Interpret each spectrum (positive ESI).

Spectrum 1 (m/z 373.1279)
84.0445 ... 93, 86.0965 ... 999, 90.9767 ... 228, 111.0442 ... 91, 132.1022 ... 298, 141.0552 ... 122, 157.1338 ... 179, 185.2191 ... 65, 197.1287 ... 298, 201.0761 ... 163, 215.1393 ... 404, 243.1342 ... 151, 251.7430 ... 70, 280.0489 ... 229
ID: Ranked ion formulas (unconfirmed): C12H25N2O9S+, score 0.65. If C12H25N2O9S+: assigned ions: 280.0489 C9H14NO7S+, 243.1342 C11H19N2O4+, 215.1393 C10H19N2O3+, 201.0761 C9H13O5+, 197.1287 C10H17N2O2+, 157.1338 C8H17N2O+, 141.0552 C7H9O3+, 132.1022 C6H14NO2+, 111.0442 C6H7O2+, 86.0965 C5H12N+, 84.0445 C4H6NO+. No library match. RT 2.6 min.

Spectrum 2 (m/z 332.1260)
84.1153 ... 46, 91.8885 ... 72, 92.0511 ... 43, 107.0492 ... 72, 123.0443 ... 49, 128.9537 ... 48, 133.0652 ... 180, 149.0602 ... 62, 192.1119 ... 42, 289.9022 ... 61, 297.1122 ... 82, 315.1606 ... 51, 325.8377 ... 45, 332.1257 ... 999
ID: Fragments with one fitting formula: 123.0443 C7H7O2+, 107.0492 C7H7O+. No formula scored well. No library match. RT 3.3 min.

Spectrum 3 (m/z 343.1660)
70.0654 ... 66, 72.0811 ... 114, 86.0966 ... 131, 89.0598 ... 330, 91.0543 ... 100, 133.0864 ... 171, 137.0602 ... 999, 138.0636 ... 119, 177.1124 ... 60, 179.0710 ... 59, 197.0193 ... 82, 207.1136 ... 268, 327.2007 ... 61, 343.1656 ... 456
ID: Ranked ion formulas (unconfirmed): C19H23N2O4+, score 0.56. The first would be C19H22N2O4 as [M+H]+. If C19H23N2O4+: peaks explained: 207.1136 C11H15N2O2+, 179.0710 C10H11O3+, 137.0602 C8H9O2+, 91.0543 C7H7+, 86.0966 C5H12N+, 72.0811 C4H10N+, 70.0654 C4H8N+. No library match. RT 2.2 min.

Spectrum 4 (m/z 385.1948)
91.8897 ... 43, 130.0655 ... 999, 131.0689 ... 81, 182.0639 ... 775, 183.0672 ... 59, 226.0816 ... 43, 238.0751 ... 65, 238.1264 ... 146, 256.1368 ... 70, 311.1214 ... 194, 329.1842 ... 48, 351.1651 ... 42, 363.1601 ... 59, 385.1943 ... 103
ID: Ranked ion formulas (unconfirmed): C22H29N2O2S+, score 0.78. The first would be C22H28N2O2S as [M+H]+. If C22H29N2O2S+: fragments: 311.1214 C18H19N2OS+, 256.1368 C13H22NO2S+, 238.1264 C13H20NOS+, 182.0639 C9H12NOS+, 130.0655 C9H8N+. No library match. RT 3.6 min.

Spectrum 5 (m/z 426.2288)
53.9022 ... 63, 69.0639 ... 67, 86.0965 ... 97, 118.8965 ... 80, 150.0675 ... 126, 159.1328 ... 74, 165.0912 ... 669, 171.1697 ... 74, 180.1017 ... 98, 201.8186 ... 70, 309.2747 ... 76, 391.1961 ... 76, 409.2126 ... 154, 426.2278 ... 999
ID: Fragments with one fitting formula: 86.0965 C5H12N+. Ranked ion formulas (unconfirmed): C25H32NO5+, score 0.15. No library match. RT 3.1 min.

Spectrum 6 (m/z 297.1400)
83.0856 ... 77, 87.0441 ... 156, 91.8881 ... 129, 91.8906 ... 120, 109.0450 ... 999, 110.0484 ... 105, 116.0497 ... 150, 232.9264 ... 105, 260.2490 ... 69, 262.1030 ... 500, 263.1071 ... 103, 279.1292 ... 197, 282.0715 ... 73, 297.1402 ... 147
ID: [M+H]+ of C18H17FN2O; best candidate, uncertain: Didesmethyl-citalopram, N#Cc1ccc2c(c1)COC2(CCCN)c1ccc(F)cc1. Likely class: Benzene and substituted derivatives. RT 3.4 min.
Annotated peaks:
83.0856 = C6H11+
109.0450 = C7H6F+
116.0497 = C8H6N+
262.1030 = C18H13FN+ (loss of H2O + NH3)
279.1292 = C18H16FN2+ (loss of H2O)
297.1402 = C18H18FN2O+ (precursor)
Chance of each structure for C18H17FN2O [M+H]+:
65% Didesmethyl-citalopram, N#Cc1ccc2c(c1)COC2(CCCN)c1ccc(F)cc1
12% [C-]#[N+]c1ccc2c(c1)COC2(CCCN)c1ccc(F)cc1
23% other

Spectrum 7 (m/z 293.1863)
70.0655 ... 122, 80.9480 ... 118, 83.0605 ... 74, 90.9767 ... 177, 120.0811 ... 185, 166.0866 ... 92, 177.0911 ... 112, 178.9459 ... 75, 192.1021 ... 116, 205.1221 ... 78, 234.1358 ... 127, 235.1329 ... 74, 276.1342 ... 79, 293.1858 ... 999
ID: Likely formula C16H24N2O3 ([M+H]+, ion C16H25N2O3+). RT 0.9 min.
Annotated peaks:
70.0655 = C4H8N+
83.0605 = C4H7N2+
120.0811 = C8H10N+
166.0866 = C9H12NO2+
177.0911 = C11H13O2+
192.1021 = C11H14NO2+
205.1221 = C13H17O2+ (loss of C3H8N2O)
234.1358 = C13H18N2O2+•
235.1329 = C14H19O3+ (loss of C2H6N2)
293.1858 = C16H25N2O3+ (precursor)

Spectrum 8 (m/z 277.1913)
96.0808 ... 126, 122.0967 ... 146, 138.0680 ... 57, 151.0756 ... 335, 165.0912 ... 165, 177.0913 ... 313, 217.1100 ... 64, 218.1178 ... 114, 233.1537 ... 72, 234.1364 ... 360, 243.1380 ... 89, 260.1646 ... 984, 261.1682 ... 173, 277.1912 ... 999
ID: [M+H]+ of C16H24N2O2; best candidate, uncertain: 5-amino-2-(3,4-dimethoxyphenyl)-2-propan-2-ylpentanenitrile, COc1ccc(C(C#N)(CCCN)C(C)C)cc1OC. Likely class: Benzene and substituted derivatives. RT 3.1 min.
Annotated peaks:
96.0808 = C6H10N+
122.0967 = C8H12N+
151.0756 = C9H11O2+
165.0912 = C10H13O2+
177.0913 = C11H13O2+
218.1178 = C13H16NO2+ (loss of C3H9N)
233.1537 = C15H21O2+ (loss of CH4N2)
234.1364 = C13H18N2O2+•
260.1646 = C16H22NO2+ (loss of NH3)
277.1912 = C16H25N2O2+ (precursor)
Chance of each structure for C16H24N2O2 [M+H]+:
53% 5-amino-2-(3,4-dimethoxyphenyl)-2-propan-2-ylpentanenitrile, COc1ccc(C(C#N)(CCCN)C(C)C)cc1OC
47% other

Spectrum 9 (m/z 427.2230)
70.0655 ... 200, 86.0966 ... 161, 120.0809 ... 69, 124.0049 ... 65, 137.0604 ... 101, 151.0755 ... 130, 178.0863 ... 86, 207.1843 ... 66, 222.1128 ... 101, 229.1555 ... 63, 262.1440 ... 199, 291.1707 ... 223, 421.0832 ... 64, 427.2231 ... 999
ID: Best ion formula, uncertain: C24H31N2O5+. RT 2.5 min.
Annotated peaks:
70.0655 = C4H8N+
86.0966 = C5H12N+
120.0809 = C8H10N+
137.0604 = C8H9O2+
151.0755 = C9H11O2+
178.0863 = C10H12NO2+
222.1128 = C12H16NO3+
229.1555 = C11H21N2O3+
262.1440 = C15H20NO3+
291.1707 = C16H23N2O3+
427.2231 = C24H31N2O5+ (precursor)

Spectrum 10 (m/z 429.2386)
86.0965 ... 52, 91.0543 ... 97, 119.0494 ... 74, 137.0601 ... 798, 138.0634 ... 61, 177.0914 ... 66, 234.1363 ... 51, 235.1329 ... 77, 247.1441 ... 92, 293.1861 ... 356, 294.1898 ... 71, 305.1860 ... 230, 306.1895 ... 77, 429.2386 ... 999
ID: Best ion formula, uncertain: C24H33N2O5+. RT 2.4 min.
Annotated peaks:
86.0965 = C5H12N+
91.0543 = C7H7+
119.0494 = C8H7O+
137.0601 = C8H9O2+
177.0914 = C11H13O2+
235.1329 = C14H19O3+
247.1441 = C14H19N2O2+
293.1861 = C16H25N2O3+
305.1860 = C17H25N2O3+
429.2386 = C24H33N2O5+ (precursor)

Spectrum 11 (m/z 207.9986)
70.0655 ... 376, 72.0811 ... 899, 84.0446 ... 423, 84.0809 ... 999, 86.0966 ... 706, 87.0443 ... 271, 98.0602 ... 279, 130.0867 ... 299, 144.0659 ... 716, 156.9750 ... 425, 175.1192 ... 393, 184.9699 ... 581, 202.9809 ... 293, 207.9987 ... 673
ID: No formula scored well. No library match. RT 0.2 min.

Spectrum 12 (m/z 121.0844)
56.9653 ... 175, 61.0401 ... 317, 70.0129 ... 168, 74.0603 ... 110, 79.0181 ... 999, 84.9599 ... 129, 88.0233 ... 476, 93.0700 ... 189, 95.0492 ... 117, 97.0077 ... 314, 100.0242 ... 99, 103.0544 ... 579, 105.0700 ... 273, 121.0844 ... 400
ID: Best ion formula, uncertain: C8H10N+. What was isolated is the M+1 isotope of that ion. RT 0.6 min.

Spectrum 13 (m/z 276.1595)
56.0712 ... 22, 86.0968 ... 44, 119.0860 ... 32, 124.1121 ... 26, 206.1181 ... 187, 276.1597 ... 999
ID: Likely formula C16H21NO3 ([M+H]+, ion C16H22NO3+). RT 2.0 min.
Annotated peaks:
86.0968 = C5H12N+
119.0860 = C9H11+
124.1121 = C8H14N+
206.1181 = C12H16NO2+ (loss of C4H6O)
276.1597 = C16H22NO3+ (precursor)

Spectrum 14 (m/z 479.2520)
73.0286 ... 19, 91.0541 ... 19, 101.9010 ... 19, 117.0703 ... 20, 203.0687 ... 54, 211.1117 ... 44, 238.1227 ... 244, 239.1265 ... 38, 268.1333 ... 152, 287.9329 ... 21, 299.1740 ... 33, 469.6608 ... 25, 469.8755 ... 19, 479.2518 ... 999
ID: Best ion formula, uncertain: C26H36N2NaO5+. RT 3.6 min.
Annotated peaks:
73.0286 = C3H5O2+
91.0541 = C7H7+
117.0703 = C9H9+
203.0687 = C10H12NaO3+
211.1117 = C15H15O+
238.1227 = C16H16NO+
268.1333 = C17H18NO2+
299.1740 = C16H24N2NaO2+
479.2518 = C26H36N2NaO5+ (precursor)

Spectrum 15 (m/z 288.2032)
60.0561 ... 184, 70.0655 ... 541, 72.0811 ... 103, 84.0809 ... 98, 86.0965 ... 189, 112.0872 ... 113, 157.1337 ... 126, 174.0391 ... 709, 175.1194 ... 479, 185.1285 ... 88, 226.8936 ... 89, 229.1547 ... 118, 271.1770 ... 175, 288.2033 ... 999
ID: Composition C12H26N5O3+; not identified further. Likely class: Carboxylic acids and derivatives. RT 0.4 min.
Annotated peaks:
70.0655 = C4H8N+
72.0811 = C4H10N+
84.0809 = C5H10N+
86.0965 = C5H12N+
112.0872 = C5H10N3+
157.1337 = C8H17N2O+
175.1194 = C6H15N4O2+
185.1285 = C9H17N2O2+
229.1547 = C11H21N2O3+ (loss of CH5N3)
271.1770 = C12H23N4O3+ (loss of NH3)
288.2033 = C12H26N5O3+ (precursor)

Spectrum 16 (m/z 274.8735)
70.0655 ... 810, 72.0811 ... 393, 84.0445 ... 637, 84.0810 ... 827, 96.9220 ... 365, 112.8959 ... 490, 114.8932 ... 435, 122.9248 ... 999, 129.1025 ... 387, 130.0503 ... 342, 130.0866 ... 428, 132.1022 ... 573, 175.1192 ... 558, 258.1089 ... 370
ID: Fragments with one fitting formula: 72.0811 C4H10N+, 70.0655 C4H8N+. Possible markers: 70.0655 (proline immonium). No formula scored well. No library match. RT 0.2 min.

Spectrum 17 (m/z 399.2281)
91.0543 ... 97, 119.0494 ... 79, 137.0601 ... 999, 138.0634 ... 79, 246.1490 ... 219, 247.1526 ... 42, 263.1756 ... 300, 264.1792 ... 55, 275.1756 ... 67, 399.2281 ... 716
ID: Likely formula C23H30N2O4 ([M+H]+, ion C23H31N2O4+). RT 3.2 min.
Annotated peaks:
91.0543 = C7H7+
119.0494 = C8H7O+
137.0601 = C8H9O2+
246.1490 = C15H20NO2+
263.1756 = C15H23N2O2+
275.1756 = C16H23N2O2+
399.2281 = C23H31N2O4+ (precursor)

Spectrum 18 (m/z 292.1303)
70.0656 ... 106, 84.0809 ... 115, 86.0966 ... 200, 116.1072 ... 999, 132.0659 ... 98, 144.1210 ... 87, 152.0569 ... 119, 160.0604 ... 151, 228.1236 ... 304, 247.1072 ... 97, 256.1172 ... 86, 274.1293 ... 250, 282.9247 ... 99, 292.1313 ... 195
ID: Fragments with one fitting formula: 132.0659 C5H10NO3+, 116.1072 C6H14NO+, 86.0966 C5H12N+, 84.0809 C5H10N+, 70.0656 C4H8N+. Possible markers: 86.0966 (leucine or isoleucine immonium). No formula scored well. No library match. RT 0.5 min.

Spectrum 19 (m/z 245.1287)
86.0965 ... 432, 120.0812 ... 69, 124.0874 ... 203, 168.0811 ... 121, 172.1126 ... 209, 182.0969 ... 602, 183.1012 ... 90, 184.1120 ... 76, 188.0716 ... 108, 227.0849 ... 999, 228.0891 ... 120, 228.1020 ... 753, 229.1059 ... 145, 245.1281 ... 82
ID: Best ion formula, uncertain: C14H17N2O2+. RT 2.3 min.
Annotated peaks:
86.0965 = C5H12N+
120.0812 = C8H10N+
168.0811 = C12H10N+ (loss of C2H7NO2)
172.1126 = C12H14N+ (loss of C2H3NO2)
182.0969 = C13H12N+ (loss of CH5NO2)
184.1120 = C13H14N+ (loss of CH3NO2)
188.0716 = C11H10NO2+ (loss of C3H7N)
228.1020 = C14H14NO2+ (loss of NH3)
245.1281 = C14H17N2O2+ (precursor)
Chance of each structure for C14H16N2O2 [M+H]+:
13% CCC1NC(C(=O)O)Cc2c1[nH]c1ccccc21
4% CC1(C)NC(C(=O)O)Cc2c1[nH]c1ccccc21
83% other

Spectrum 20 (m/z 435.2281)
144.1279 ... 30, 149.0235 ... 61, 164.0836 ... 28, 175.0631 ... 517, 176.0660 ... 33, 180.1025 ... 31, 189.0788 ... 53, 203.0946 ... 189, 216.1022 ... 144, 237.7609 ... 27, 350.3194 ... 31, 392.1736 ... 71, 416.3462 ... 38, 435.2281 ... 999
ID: Best ion formula, uncertain: C26H31N2O4+. RT 3.6 min.
Annotated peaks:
149.0235 = C8H5O3+
175.0631 = C10H9NO2+•
180.1025 = C10H14NO2+
189.0788 = C11H11NO2+•
203.0946 = C12H13NO2+•
216.1022 = C13H14NO2+
392.1736 = C23H24N2O4+•
435.2281 = C26H31N2O4+ (precursor)

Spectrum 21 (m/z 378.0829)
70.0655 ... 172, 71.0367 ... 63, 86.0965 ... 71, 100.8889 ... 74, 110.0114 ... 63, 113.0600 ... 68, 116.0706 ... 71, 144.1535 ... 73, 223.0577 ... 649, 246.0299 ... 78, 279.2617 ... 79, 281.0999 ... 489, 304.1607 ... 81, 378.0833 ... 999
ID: Fragments with one fitting formula: 116.0706 C5H10NO2+, 113.0600 C6H9O2+, 86.0965 C5H12N+, 70.0655 C4H8N+. Possible markers: 70.0655 (proline immonium). Ranked ion formulas (unconfirmed): C18H20NO4S2+, score 0.20; C12H21NNaO9S+, score 0.09. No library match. RT 2.6 min.

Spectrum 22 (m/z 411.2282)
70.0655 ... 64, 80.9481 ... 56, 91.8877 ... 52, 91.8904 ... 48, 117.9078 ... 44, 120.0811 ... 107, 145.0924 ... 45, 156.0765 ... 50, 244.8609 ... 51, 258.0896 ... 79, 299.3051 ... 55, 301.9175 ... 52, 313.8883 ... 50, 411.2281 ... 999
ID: Best ion formula, uncertain: C24H31N2O4+. RT 3.0 min.

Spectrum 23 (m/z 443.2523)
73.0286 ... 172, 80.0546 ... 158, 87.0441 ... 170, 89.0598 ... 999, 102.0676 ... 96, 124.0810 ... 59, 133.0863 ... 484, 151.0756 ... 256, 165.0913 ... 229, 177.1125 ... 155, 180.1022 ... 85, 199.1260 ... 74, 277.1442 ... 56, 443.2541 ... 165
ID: Fragments with one fitting formula: 165.0913 C10H13O2+, 151.0756 C9H11O2+, 133.0863 C6H13O3+, 89.0598 C4H9O2+, 87.0441 C4H7O2+, 73.0286 C3H5O2+. Possible markers: 133.0863 (polyethylene glycol unit), 89.0598 (polyethylene glycol unit). No formula scored well. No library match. RT 3.0 min.

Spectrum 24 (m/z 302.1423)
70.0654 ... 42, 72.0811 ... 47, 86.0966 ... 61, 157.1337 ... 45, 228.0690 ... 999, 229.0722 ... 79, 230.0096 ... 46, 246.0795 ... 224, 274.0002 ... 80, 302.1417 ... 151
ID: [M+H]+ of C14H23NO4S; a weak lead is Sulfonterol, CC(C)(C)NCC(O)c1ccc(O)c(CS(C)(=O)=O)c1 or something close to it. Likely class: Benzene and substituted derivatives. RT 2.0 min.
Annotated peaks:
70.0654 = C4H8N+
72.0811 = C4H10N+
86.0966 = C5H12N+
228.0690 = C10H14NO3S+ (loss of C4H10O)
246.0795 = C10H16NO4S+ (loss of C4H8)
302.1417 = C14H24NO4S+ (precursor)
Chance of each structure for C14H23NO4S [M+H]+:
47% Sulfonterol, CC(C)(C)NCC(O)c1ccc(O)c(CS(C)(=O)=O)c1
6% CC(NC(C)(C)C)C(O)c1ccc(O)c(S(C)(=O)=O)c1 (in silico)
47% other

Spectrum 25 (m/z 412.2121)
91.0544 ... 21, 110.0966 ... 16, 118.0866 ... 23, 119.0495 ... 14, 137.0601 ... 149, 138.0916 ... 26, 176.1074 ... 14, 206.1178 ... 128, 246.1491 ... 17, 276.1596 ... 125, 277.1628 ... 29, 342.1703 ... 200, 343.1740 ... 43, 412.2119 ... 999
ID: Ranked ion formulas (unconfirmed): C24H30NO5+, score 0.76. If C24H30NO5+: assigned ions: 342.1703 C20H24NO4+, 276.1596 C16H22NO3+, 246.1491 C15H20NO2+, 206.1178 C12H16NO2+, 176.1074 C11H14NO+, 138.0916 C8H12NO+, 137.0601 C8H9O2+, 119.0495 C8H7O+, 118.0866 C5H12NO2+, 110.0966 C7H12N+, 91.0544 C7H7+. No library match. RT 2.9 min.

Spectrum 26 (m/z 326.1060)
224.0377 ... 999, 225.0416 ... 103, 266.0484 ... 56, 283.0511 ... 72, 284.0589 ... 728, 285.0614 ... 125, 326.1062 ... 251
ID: Precursor loses C3H6 to 284.0589. Ranked ion formulas (unconfirmed): C15H20NO5S+, score 0.87. The first would be C15H19NO5S as [M+H]+. If C15H20NO5S+: main product ions: 284.0589 C12H14NO5S+, 266.0484 C12H12NO4S+, 224.0377 C10H10NO3S+. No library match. RT 2.3 min.

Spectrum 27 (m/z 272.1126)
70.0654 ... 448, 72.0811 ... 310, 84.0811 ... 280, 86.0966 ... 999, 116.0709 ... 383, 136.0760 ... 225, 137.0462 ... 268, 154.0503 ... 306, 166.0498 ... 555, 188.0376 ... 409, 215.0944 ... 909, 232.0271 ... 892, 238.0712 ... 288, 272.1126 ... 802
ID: Likely formula C12H17NO6 ([M+H]+, ion C12H18NO6+). Likely class: Benzene and substituted derivatives. A better scan would help confirm this. RT 0.3 min.
Annotated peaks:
70.0654 = C4H8N+
72.0811 = C4H10N+
84.0811 = C5H10N+
86.0966 = C5H12N+
116.0709 = C5H10NO2+
136.0760 = C8H10NO+
154.0503 = C7H8NO3+
166.0498 = C8H8NO3+
238.0712 = C11H12NO5+ (loss of CH6O)
272.1126 = C12H18NO6+ (precursor)

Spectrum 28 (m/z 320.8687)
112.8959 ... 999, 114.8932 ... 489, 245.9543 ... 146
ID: Reads as inorganic or metal-containing ion. RT 0.2 min.

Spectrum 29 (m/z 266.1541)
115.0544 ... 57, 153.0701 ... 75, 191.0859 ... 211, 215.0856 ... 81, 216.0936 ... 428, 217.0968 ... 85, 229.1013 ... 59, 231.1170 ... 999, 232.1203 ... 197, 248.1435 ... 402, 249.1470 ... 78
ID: [M+H]+ of C18H19NO; a weak lead is NCCC=C1c2ccccc2CC(O)c2ccccc21 or something close to it. Likely class: Dibenzocycloheptenes. RT 3.1 min.
Annotated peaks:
115.0544 = C9H7+
153.0701 = C12H9+
191.0859 = C15H11+ (loss of C3H9NO)
216.0936 = C17H12+•
231.1170 = C18H15+ (loss of H2O + NH3)
248.1435 = C18H18N+ (loss of H2O)
Chance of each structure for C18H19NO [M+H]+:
40% NCCC=C1c2ccccc2CC(O)c2ccccc21
4% CC(CN)C1(O)c2ccccc2C=Cc2ccccc21
4% NCCCC1(O)c2ccccc2C=Cc2ccccc21 (in silico)
52% other

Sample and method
Organism or sample type: Homo sapiens
MS platform: Q Exactive
Preparation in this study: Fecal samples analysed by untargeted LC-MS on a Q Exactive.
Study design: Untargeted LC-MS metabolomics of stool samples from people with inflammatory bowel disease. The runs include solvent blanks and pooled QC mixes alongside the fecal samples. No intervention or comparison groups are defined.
Clinical group: inflammatory bowel disease
Material: feces
Data set: IBD Stool Samples Metabolomics
